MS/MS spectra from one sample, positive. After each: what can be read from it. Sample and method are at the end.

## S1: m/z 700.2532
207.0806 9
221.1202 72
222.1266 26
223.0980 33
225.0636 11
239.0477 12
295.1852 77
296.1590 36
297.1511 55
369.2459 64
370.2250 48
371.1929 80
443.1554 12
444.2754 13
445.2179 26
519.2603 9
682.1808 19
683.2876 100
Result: Likely siloxane background ion. This scan alone may not settle the call. (p = 0.93). tR 64.1 min.

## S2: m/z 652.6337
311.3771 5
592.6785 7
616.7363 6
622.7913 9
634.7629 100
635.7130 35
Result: Likely inorganic or metal-containing ion. (p = 0.65). tR 64.3 min.

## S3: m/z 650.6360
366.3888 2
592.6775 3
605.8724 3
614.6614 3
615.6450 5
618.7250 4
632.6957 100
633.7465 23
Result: Likely inorganic or metal-containing ion. (p = 0.65). tR 64.3 min.

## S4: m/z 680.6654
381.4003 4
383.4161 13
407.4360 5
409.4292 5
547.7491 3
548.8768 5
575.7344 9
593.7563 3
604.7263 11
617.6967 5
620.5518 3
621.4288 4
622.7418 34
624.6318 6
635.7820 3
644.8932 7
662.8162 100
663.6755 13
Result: Likely inorganic or metal-containing ion. (p = 0.65). tR 64.5 min.

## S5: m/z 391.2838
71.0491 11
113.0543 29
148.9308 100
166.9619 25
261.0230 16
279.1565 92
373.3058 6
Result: Likely formula C24H38O4 ([M+H]+, ion C24H39O4+). Some main peaks are unassigned, so the spectrum may be mixed. tR 64.7 min.

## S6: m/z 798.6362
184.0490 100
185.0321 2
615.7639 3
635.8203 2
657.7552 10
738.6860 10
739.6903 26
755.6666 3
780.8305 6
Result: A weak lead: PC 38:1, C46H90NO8P, [M+H-H2O]+. (p = 0.51). tR 64.9 min.

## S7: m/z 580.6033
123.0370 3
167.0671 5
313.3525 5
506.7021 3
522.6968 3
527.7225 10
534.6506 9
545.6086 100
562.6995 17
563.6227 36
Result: Ion formula probably C38H78NO2+. This scan alone may not settle the call. Some main peaks are unassigned, so the spectrum may be mixed. tR 65.0 min.

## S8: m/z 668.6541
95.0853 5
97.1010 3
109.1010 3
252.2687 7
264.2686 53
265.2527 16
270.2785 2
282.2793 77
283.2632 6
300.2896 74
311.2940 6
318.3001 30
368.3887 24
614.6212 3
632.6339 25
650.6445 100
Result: Probably Cer 42:0;O3, C42H85NO4, as [M+H]+. (p = 0.72). tR 65.1 min.
Peak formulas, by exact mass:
95.0853 = C7H11+
252.2687 = C17H34N+
264.2686 = C18H34N+
265.2527 = C18H33O+
282.2793 = C18H36NO+
283.2632 = C18H35O2+
300.2896 = C18H38NO2+
311.2940 = C20H39O2+
318.3001 = C18H40NO3+
368.3887 = C24H50NO+
632.6339 = C42H82NO2+ (2 H2O lost)
650.6445 = C42H84NO3+ (H2O lost)

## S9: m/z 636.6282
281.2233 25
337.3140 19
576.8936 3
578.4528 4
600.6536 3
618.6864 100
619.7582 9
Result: Ion formula probably C41H82NO3+. This scan alone may not settle the call. Some main peaks are unassigned, so the spectrum may be mixed. tR 65.2 min.

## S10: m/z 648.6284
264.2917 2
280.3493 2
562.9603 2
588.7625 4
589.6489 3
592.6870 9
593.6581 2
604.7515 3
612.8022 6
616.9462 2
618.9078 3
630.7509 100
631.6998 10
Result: The ion is C42H82NO3+. This scan alone may not settle the call. tR 65.2 min.

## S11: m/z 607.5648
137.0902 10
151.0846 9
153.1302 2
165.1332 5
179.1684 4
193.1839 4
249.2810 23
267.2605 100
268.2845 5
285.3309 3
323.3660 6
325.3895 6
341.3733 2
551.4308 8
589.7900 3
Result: The ion is C39H75O4+. This scan alone may not settle the call. tR 65.5 min.

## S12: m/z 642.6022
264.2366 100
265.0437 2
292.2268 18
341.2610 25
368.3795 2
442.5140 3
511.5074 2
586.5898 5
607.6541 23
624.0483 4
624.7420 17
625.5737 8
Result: Ion formula probably C39H80NO5+. Some main peaks are unassigned, so the spectrum may be mixed. tR 65.6 min.

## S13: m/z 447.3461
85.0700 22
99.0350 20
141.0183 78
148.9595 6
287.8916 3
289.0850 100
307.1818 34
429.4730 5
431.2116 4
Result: Ion formula probably C28H47O4+. Some main peaks are unassigned, so the spectrum may be mixed. tR 65.7 min.

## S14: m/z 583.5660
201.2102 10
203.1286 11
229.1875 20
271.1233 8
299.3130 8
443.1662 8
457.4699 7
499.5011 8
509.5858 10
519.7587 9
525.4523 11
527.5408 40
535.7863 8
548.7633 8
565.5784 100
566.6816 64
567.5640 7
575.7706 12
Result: Ion formula probably C37H75O4+. This scan alone may not settle the call. tR 65.8 min.

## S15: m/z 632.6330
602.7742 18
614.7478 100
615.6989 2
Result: The ion is C42H82NO2+. This scan alone may not settle the call. Some main peaks are unassigned, so the spectrum may be mixed. tR 65.9 min.

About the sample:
Organism or sample type: Homo sapiens
Acquired on: LTQ Orbitrap Velos
This injection: time: 0 h; material: primary lung fibroblasts; treatment: mock infection (no virus); method: lipidomics LC-MS/MS, positive mode, HSS T3, LTQ Orbitrap Velos
Dataset: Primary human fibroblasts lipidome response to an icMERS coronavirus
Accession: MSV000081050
